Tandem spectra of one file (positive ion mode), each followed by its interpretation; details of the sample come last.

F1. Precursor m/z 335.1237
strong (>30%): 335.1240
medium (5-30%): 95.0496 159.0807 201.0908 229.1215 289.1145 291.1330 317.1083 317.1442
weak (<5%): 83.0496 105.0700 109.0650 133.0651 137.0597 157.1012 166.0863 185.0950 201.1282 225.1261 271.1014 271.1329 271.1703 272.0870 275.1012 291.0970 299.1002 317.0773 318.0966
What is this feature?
Tentative composition C16H19N2O6+. This ion alone may not settle the call. RT = 1.2 min

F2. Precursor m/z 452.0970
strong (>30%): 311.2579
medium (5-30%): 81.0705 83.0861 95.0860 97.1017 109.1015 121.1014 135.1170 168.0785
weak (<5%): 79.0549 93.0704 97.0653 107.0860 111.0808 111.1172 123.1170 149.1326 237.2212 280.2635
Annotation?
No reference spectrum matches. No confident formula. By mass alone: 135.1170 C10H15+, 121.1014 C9H13+, 109.1015 C8H13+, 97.1017 C7H13+, 95.0860 C7H11+, 83.0861 C6H11+, 81.0705 C6H9+. RT = 9.7 min

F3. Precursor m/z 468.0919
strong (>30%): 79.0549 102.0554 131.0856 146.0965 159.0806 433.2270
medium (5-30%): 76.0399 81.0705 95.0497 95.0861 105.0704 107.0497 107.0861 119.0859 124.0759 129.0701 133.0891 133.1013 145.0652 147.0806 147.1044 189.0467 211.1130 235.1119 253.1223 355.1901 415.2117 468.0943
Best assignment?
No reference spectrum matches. No confident formula. By mass alone: 147.0806 C10H11O+, 146.0965 C10H12N+, 131.0856 C10H11+, 129.0701 C10H9+, 124.0759 C7H10NO+, 119.0859 C9H11+, 107.0861 C8H11+, 107.0497 C7H7O+, 105.0704 C8H9+, 102.0554 C4H8NO2+, 95.0861 C7H11+, 95.0497 C6H7O+, 81.0705 C6H9+, 76.0399 C2H6NO2+. RT = 8.3 min

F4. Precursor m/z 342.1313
strong (>30%): 104.1074 [C5H14NO+] 184.0734 [C5H15NO4P+]
medium (5-30%): 83.0498 [C5H7O+] 85.0292 [C4H5O2+] 86.0969 [C5H12N+] 87.0447 [C4H7O2+] 97.0287 [C5H5O2+] 99.0447 [C5H7O2+] 111.0444 [C6H7O2+] 115.0397 [C5H7O3+] 125.0002 [C2H6O4P+] 127.0392 [C6H7O3+] 129.0551 [C6H9O3+] 140.1074 [C8H14NO+] 178.0860 [C10H12NO2+] 278.1033 296.0785 307.0893 324.0729 324.1138 325.1007
weak (<5%): 85.0653 [C5H9O+] 147.0798 159.0662 [C7H11O4+] 219.1018 278.0691 289.1067 324.1535
Which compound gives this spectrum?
Likely formula C12H24NO8P ([M+H]+, ion C12H25NO8P+). Likely class: Glycerophospholipids. RT = 0.9 min.
Candidates for C12H24NO8P [M+H]+, with the chance of each: CC(=O)OCC(COP(=O)([O-])OCC[N+](C)(C)C)OC(C)=O 0.10; none of these 0.90

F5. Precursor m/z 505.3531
strong (>30%): 89.0603 133.0861 135.1170 [C10H15+]
medium (5-30%): 83.0863 [C6H11+] 87.0447 [C4H7O2+] 91.0548 [C7H7+] 93.0704 [C7H9+] 95.0860 [C7H11+] 105.0702 [C8H9+] 107.0860 [C8H11+] 109.1017 [C8H13+] 119.0856 [C9H11+] 121.1014 [C9H13+] 149.1327 [C11H17+] 177.1124 191.1796 [C14H23+] 283.1755 327.1998
weak (<5%): 79.0549 [C6H7+] 81.0705 [C6H9+] 95.0498 [C6H7O+] 109.0652 123.1172 136.1201 195.1217 221.1384 239.1492 [C10H23O6+] 371.2267
What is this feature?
Tentative composition C30H49O6+. RT = 9.7 min

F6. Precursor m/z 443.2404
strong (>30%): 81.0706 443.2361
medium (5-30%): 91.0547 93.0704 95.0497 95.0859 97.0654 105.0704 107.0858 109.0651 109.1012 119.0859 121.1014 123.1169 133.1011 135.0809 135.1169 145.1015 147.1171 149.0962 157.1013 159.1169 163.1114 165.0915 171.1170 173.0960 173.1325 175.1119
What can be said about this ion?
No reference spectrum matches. No confident formula. By mass alone: 173.1325 C13H17+, 171.1170 C13H15+, 165.0915 C10H13O2+, 159.1169 C12H15+, 149.0962 C10H13O+, 147.1171 C11H15+, 135.1169 C10H15+, 135.0809 C9H11O+, 123.1169 C9H15+, 121.1014 C9H13+, 119.0859 C9H11+, 109.1012 C8H13+, 109.0651 C7H9O+, 107.0858 C8H11+, 105.0704 C8H9+, 97.0654 C6H9O+, 95.0859 C7H11+, 95.0497 C6H7O+, 93.0704 C7H9+, 91.0547 C7H7+. RT = 10.5 min

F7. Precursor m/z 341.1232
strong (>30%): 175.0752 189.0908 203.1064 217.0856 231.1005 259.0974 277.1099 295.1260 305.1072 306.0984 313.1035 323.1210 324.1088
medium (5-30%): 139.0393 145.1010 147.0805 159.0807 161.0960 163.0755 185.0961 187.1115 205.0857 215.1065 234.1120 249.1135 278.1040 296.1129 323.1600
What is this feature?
Tentative composition C16H21O8+. The call may need more than this one scan. RT = 2.8 min

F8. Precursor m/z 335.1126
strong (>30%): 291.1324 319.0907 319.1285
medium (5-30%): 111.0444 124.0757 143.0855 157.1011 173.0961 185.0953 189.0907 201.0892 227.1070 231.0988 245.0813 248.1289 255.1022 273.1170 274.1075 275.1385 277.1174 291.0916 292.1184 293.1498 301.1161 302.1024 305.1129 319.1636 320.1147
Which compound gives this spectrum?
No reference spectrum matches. No confident formula. By mass alone: 143.0855 C11H11+, 124.0757 C7H10NO+, 111.0444 C6H7O2+. RT = 2.4 min

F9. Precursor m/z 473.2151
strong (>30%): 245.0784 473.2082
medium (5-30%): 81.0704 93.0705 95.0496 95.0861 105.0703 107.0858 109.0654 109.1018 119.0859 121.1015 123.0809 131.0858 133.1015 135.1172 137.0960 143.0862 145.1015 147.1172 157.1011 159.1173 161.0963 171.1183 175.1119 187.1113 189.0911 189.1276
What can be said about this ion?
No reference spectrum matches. No confident formula. By mass alone: 159.1173 C12H15+, 147.1172 C11H15+, 143.0862 C11H11+, 137.0960 C9H13O+, 135.1172 C10H15+, 131.0858 C10H11+, 123.0809 C8H11O+, 121.1015 C9H13+, 119.0859 C9H11+, 109.1018 C8H13+, 109.0654 C7H9O+, 107.0858 C8H11+, 105.0703 C8H9+, 95.0861 C7H11+, 95.0496 C6H7O+, 93.0705 C7H9+, 81.0704 C6H9+. RT = 9.3 min

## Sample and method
Source given for the study: environmental samples
Instrument: Q Exactive
Preparation in this study: Seawater dissolved organic matter extracted on PPL solid-phase cartridges; non-targeted LC-MS/MS on a Q Exactive.
Run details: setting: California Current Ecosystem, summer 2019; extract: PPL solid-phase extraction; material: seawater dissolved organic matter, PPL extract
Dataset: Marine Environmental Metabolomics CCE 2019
